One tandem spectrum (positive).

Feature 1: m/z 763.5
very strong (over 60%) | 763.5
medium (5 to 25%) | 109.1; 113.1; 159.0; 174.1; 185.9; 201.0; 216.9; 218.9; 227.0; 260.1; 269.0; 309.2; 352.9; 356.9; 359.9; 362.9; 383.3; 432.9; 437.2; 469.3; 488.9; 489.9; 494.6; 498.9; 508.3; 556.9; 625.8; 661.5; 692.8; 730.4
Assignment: Best ion formula, uncertain: C42H77NaO8P+. Another ion of the same compound would help confirm this. RT 8.2 min.

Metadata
Organism or sample type: Cyanobacteria
Instrument: maXis
Preparation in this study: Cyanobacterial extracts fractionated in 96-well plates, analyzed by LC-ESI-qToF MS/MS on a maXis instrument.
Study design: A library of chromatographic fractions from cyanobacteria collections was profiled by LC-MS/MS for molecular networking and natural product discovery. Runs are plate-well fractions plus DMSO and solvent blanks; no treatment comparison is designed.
Method: LC-ESI-qToF MS/MS, maXis
Project: Cyanobacteria
